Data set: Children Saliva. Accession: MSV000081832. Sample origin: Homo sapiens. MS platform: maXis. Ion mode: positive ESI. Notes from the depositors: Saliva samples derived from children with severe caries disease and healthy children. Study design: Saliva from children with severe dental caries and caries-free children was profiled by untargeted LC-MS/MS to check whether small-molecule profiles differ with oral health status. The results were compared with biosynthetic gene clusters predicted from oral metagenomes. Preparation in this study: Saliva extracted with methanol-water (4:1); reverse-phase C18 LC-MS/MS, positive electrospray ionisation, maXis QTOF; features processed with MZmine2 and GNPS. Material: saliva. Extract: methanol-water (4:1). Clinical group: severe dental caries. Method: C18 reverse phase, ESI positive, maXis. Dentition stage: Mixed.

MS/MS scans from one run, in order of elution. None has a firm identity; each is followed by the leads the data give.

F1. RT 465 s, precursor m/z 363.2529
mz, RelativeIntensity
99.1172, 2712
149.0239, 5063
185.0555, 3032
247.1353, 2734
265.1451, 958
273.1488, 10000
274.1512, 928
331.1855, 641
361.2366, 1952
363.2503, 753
Ion C22H35O4+, likely [M+H]+ of C22H34O4; structure open. Much of the strong signal is not assigned to this ion.

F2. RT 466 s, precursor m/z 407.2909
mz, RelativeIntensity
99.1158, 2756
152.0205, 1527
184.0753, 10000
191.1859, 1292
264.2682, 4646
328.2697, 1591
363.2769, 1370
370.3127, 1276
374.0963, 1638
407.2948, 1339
Fragments with one fitting formula: 99.1158 C7H15+. Formula candidates: C23H39N2O4+ (62% of fragment height). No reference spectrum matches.

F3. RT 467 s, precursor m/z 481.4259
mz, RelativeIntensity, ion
85.1012, 9468, C6H13+
86.1068, 1646, 
99.1171, 5044, C7H15+
100.1203, 1438, 
113.1330, 5605, C8H17+
127.1472, 4167, C9H19+
169.1945, 10000, C12H25+
241.2172, 9263, C15H29O2+
242.2208, 1896, 
479.2690, 5874, 
Tentative composition C30H57O4+. (p = 0.55)

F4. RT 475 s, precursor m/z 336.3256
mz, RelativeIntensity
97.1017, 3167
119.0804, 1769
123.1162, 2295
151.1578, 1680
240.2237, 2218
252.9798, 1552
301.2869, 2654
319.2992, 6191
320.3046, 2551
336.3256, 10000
Tentative composition C22H42NO+.

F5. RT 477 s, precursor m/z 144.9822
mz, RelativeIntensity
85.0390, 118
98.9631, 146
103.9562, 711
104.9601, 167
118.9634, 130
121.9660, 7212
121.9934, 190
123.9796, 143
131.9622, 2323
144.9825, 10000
Likely inorganic or metal-containing ion. (p = 0.80)

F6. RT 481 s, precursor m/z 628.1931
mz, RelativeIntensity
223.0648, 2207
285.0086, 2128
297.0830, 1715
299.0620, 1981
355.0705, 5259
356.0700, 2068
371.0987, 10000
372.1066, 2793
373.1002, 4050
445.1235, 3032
No confident formula. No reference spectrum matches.

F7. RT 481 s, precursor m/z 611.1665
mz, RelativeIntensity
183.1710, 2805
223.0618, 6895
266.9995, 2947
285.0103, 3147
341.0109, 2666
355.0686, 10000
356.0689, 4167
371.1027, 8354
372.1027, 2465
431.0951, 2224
Likely siloxane background ion. A better scan would help confirm this. (p = 0.93)

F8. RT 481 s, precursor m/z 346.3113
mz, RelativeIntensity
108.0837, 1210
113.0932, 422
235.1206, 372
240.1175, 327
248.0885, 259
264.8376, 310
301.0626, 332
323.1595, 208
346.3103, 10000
Tentative composition C23H40NO+.

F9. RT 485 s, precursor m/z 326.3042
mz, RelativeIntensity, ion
95.0870, 606, 
97.0990, 406, 
145.1253, 382, 
165.1612, 406, 
267.2700, 3965, 
268.2704, 513, 
285.2789, 10000, C18H37O2+
286.2819, 1511, 
303.2923, 428, 
326.3049, 1583, C20H40NO2+ precursor
Ion formula C20H40NO2+; adduct and structure open. A better scan would help confirm this. (p = 0.97)

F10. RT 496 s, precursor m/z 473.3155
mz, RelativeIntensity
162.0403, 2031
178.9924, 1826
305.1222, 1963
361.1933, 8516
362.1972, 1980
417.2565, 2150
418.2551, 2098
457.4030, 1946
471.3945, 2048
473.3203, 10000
Tentative composition C29H46O3P+. A better scan would help confirm this.

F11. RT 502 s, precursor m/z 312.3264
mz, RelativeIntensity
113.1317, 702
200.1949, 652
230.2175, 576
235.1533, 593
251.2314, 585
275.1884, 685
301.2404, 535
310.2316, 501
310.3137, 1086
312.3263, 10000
Tentative composition C20H42NO+.

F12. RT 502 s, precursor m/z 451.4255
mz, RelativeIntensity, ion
114.0917, 10000, C6H12NO+
179.0034, 1761, 
233.1510, 681, 
326.2344, 764, 
338.3394, 681, C22H44NO+
339.3628, 969, C23H47O+
360.9326, 858, 
412.3288, 1510, 
435.4189, 773, 
449.2931, 1202, 
Tentative composition C28H55N2O2+. (p = 0.57)

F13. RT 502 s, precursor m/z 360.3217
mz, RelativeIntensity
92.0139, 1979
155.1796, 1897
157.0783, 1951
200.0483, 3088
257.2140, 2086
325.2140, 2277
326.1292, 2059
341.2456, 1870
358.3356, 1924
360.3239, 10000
Tentative composition C22H43NNaO+. This ion alone may not settle the call.

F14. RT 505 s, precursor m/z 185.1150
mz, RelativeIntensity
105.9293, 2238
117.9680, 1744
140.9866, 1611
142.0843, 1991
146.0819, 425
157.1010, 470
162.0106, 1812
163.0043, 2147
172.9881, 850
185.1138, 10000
No confident formula. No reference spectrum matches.

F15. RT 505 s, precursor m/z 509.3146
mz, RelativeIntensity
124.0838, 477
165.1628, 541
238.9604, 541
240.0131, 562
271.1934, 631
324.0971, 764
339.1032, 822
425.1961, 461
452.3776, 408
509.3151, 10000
Ion formula C30H47NaO3P+; adduct and structure open. This ion alone may not settle the call.

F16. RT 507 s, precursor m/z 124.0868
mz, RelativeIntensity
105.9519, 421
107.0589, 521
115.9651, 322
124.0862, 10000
Tentative composition C6H10N3+. A better scan would help confirm this.

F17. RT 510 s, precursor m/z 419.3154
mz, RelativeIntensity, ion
85.1011, 3943, C6H13+
127.1475, 10000, C9H19+
149.0215, 2688, 
167.0322, 637, 
275.1671, 2452, 
293.1740, 1155, C17H25O4+
307.1931, 443, 
374.3399, 781, 
403.3749, 895, 
419.3148, 1021, C26H43O4+ precursor
Ion formula C26H43O4+; adduct and structure open. Likely class: Benzene and substituted derivatives. A better scan would help confirm this. (p = 0.97).
Chance of each structure for C26H42O4 [M+H]+: Diisononyl phthalate, CC(C)CCCCCCOC(=O)c1ccccc1C(=O)OCCCCCCC(C)C, p=0.10; Bis(3,5,5-trimethylhexyl) phthalate, CC(CCOC(=O)c1ccccc1C(=O)OCCC(C)CC(C)(C)C)CC(C)(C)C, p=0.06; Di(2,6-dimethyl-4-heptyl) phthalate, CC(C)CC(CC(C)C)OC(=O)c1ccccc1C(=O)OC(CC(C)C)CC(C)C, p=0.04; bis(3,4,4-trimethylhexyl) benzene-1,2-dicarboxylate, CCC(C)(C)C(C)CCOC(=O)c1ccccc1C(=O)OCCC(C)C(C)(C)CC, p=0.03; Octyl decyl phthalate, CCCCCCCCCCOC(=O)c1ccccc1C(=O)OCCCCCCCC, p=0.03; none of these, p=0.74

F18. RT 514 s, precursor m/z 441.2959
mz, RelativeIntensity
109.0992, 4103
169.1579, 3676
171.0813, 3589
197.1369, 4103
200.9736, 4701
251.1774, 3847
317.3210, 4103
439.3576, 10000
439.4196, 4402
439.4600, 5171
No confident formula. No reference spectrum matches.

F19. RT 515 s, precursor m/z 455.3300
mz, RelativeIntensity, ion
85.0640, 547, C5H9O+
138.9684, 536, 
153.0035, 707, 
170.1524, 862, 
175.0147, 10000, C6H8O4P+
176.0192, 492, 
255.2095, 459, 
267.1857, 409, 
366.1396, 552, 
453.4441, 414, 
Tentative composition C26H48O4P+. (p = 0.59).
Chance of each structure for C26H47O4P [M+H]+: bis(8-methylnonyl) phenyl phosphate, CC(C)CCCCCCCOP(=O)(OCCCCCCCC(C)C)Oc1ccccc1, p=0.37; didecyl phenyl phosphate, CCCCCCCCCCOP(=O)(OCCCCCCCCCC)Oc1ccccc1, p=0.04; dodecyl octyl phenyl phosphate, CCCCCCCCCCCCOP(=O)(OCCCCCCCC)Oc1ccccc1, p=0.03; none of these, p=0.56

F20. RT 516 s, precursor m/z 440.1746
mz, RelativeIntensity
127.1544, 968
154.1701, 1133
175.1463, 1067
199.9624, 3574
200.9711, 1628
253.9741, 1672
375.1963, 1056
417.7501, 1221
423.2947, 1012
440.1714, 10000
Ion formula C22H34NO2S3+; adduct and structure open. A better scan would help confirm this.

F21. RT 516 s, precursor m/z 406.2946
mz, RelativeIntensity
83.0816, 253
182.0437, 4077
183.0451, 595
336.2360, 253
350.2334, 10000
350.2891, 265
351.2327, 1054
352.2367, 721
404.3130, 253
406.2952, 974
Formula candidates: C24H40NO4+ (47% of fragment height). If C24H40NO4+: fragment formulas: 350.2334 C20H32NO4+, 182.0437 C8H8NO4+. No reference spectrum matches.

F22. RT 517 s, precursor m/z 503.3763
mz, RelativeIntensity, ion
83.0844, 1395, C6H11+
85.0992, 2771, 
97.1019, 1135, C7H13+
105.0004, 5972, C3H5O2S+
245.1527, 1854, C16H21O2+
273.1861, 2120, C18H25O2+
291.1922, 1458, 
317.1768, 1829, C16H29O4S+
345.2082, 2306, C18H33O4S+
503.3774, 10000, C28H55O5S+ precursor
Tentative composition C28H55O5S+. (p = 0.53)

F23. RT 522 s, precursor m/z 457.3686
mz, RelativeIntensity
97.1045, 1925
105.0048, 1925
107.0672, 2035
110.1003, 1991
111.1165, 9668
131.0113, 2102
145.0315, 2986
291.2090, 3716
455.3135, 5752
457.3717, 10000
Fragments with one fitting formula: 111.1165 C8H15+. No confident formula. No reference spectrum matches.

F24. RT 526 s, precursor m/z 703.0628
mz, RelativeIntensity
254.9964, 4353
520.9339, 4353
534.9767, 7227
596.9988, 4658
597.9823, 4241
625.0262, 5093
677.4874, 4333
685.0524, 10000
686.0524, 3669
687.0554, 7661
Neutral losses: H2O to 685.0524. No confident formula. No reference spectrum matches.

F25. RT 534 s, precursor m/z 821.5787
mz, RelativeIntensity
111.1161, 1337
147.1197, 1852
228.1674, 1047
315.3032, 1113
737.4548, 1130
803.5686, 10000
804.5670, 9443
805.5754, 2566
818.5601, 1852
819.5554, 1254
Neutral losses: H2O to 803.5686. Fragments with one fitting formula: 111.1161 C8H15+. No confident formula. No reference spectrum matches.

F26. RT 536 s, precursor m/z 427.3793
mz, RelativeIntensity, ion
107.0875, 688, 
112.1215, 658, 
113.1376, 903, 
135.1155, 765, 
139.1104, 3818, 
176.0649, 620, 
185.1161, 1744, C10H17O3+
203.1270, 10000, C10H19O4+
315.2539, 1592, C18H35O4+
315.3024, 765, C23H39+
Ion C26H51O4+, likely [M+H]+ of C26H50O4; structure open. Likely class: Fatty Acyls. (p = 0.86).
Chance of each structure for C26H50O4 [M+H]+: Dioctyl sebacate, CCCCCCCCOC(=O)CCCCCCCCC(=O)OCCCCCCCC, p=0.09; bis (2ethylhexyl) sebacate, CCCCC(CC)COC(=O)CCCCCCCCC(=O)OCC(CC)CCCC, p=0.03; none of these, p=0.88

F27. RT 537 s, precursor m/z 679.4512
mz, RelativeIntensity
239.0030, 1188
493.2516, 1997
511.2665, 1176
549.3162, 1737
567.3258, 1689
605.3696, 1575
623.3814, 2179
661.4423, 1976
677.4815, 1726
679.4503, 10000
Tentative composition C42H64O5P+. A better scan would help confirm this.

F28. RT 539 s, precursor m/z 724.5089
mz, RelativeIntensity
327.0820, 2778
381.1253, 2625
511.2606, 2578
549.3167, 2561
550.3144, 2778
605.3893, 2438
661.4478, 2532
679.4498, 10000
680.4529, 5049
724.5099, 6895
Neutral losses: C2H7N to 679.4498. No confident formula. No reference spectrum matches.

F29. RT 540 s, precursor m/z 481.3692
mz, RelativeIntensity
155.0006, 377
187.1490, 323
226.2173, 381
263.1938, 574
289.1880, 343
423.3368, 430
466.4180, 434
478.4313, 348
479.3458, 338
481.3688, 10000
Tentative composition C27H54NaO3S+. This ion alone may not settle the call.

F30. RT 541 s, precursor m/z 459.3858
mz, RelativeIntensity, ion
85.1025, 476, 
99.1174, 326, C7H15+
169.1952, 435, C12H25+
219.1764, 441, C12H27OS+
241.2153, 1869, C15H29O2+
242.2190, 275, 
273.1878, 3123, C15H29O2S+
274.1909, 600, 
291.1981, 303, C15H31O3S+
459.3867, 10000, C27H55O3S+ precursor
Tentative composition C27H55O3S+. (p = 0.70).
Chance of each structure for C27H54O3S [M+H]+: CCCCCCCCCCCCOC(=O)CCS(=O)CCCCCCCCCCCC (in silico), p=0.13; none of these, p=0.87

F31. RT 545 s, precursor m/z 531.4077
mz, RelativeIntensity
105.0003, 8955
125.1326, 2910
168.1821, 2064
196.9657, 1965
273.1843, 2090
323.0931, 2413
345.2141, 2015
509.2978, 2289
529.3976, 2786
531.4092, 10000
Ion formula C30H59O5S+; adduct and structure open. A better scan would help confirm this.

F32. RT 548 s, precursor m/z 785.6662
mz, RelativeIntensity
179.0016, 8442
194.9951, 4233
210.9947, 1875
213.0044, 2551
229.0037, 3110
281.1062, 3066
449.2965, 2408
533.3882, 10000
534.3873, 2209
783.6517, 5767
Tentative composition C50H89O6+. A better scan would help confirm this. Much of the strong signal is not assigned to this ion.

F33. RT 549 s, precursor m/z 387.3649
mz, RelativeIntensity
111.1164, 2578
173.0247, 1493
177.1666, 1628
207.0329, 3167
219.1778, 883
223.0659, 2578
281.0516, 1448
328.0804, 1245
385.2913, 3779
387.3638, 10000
Tentative composition C27H47O+. A better scan would help confirm this.

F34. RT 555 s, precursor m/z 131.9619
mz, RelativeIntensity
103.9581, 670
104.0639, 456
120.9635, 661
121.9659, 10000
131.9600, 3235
Likely inorganic or metal-containing ion. A better scan would help confirm this. (p = 0.56)
